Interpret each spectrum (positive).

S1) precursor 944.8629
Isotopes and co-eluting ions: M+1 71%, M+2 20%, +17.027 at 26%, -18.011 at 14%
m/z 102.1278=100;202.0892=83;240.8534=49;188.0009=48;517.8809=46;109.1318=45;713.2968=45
Tentative composition C60H114NO6+. Some main peaks are unassigned, so the spectrum may be mixed. Retention time: 717 s. CE 23.

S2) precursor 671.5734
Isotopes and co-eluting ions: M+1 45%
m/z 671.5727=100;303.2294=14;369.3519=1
A weak lead: CE 18:2, C45H76O2, [M+Na]+. Retention time: 714 s. CE 23.
Peak assignments: 671.5727 C45H76NaO2+ (precursor) | 369.3519 C27H45+ | 303.2294 C18H32NaO2+

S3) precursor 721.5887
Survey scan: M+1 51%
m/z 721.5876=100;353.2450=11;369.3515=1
A weak lead: CE 22:5, C49H78O2, [M+Na]+. Retention time: 714 s. CE 23.
Peak assignments: 721.5876 C49H78NaO2+ (precursor) | 369.3515 C27H45+ | 353.2450 C22H34NaO2+

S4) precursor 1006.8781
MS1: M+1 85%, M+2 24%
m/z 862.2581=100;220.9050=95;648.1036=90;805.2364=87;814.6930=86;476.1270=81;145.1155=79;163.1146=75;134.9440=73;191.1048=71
Tentative composition C65H116NO6+. Some main peaks are unassigned, so the spectrum may be mixed. Retention time: 713 s. CE 23.

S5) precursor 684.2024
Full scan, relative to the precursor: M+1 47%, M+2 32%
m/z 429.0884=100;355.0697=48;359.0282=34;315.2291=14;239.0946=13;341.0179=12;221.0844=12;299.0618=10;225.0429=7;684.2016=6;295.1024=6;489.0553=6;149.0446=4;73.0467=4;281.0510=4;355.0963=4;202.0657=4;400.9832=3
Likely siloxane background ion. Retention time: 715 s. CE 23.

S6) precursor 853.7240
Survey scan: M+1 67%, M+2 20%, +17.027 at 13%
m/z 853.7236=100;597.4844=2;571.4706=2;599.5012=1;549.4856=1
Tentative composition C53H98NaO6+. Retention time: 711 s. CE 23.
Peak assignments: 853.7236 C53H98NaO6+ (precursor) | 599.5012 C37H68NaO4+ | 597.4844 C37H66NaO4+ | 549.4856 C33H66NaO4+

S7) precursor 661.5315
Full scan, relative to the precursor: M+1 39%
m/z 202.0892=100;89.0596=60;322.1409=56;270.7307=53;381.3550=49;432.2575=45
Tentative composition C43H74KO2+. Another ion of the same compound would help confirm this. Some main peaks are unassigned, so the spectrum may be mixed. Retention time: 711 s. CE 23.

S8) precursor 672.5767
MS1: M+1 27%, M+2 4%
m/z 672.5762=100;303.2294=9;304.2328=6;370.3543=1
A weak lead: CE 18:2, C45H76O2, [M+Na]+. What was isolated is the M+1 isotope of that ion. Retention time: 716 s. CE 23.

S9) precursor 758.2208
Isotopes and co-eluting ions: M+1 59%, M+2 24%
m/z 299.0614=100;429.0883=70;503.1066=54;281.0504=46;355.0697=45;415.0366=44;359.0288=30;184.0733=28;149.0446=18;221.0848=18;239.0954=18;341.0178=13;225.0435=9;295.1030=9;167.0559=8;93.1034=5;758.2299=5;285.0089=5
No confident match or formula. Retention time: 712 s. CE 23.

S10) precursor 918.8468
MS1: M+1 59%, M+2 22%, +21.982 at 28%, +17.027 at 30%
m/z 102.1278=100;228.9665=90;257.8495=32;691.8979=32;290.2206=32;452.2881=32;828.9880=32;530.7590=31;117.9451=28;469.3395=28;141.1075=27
Tentative composition C58H112NO6+. Some main peaks are unassigned, so the spectrum may be mixed. Retention time: 713 s. CE 23.

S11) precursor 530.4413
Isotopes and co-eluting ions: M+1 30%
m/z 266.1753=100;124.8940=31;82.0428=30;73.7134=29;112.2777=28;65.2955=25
Tentative composition C30H60NO6+. Some main peaks are unassigned, so the spectrum may be mixed. Retention time: 711 s. CE 23.

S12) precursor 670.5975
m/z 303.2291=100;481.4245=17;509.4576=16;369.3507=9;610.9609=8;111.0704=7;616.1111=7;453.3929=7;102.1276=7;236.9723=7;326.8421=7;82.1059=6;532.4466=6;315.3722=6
Tentative composition C40H80NO6+. Retention time: 717 s. CE 23.

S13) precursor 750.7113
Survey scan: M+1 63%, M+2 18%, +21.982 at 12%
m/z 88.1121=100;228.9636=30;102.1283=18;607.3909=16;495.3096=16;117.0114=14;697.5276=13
Tentative composition C51H92NO2+. Retention time: 716 s. CE 23.

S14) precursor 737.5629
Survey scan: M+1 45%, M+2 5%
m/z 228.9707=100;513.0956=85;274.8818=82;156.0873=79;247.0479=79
Tentative composition C49H78KO2+. Another ion of the same compound would help confirm this. Retention time: 715 s. CE 23.

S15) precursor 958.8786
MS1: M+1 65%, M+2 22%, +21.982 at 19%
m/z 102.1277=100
Tentative composition C61H116NO6+. This scan alone may not settle the call. Retention time: 715 s. CE 23.

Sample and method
Source: Homo sapiens
Instrument: Thermo Orbitrap Exploris 240
Sample metadata: treatment: mock infection; material: cultured fibroblast cells; strain: HFF-hTERT fibroblasts; time: 48 hours post infection; infection status: Uninfected; sample source: Primary human fibroblast cells (HFF)
Project: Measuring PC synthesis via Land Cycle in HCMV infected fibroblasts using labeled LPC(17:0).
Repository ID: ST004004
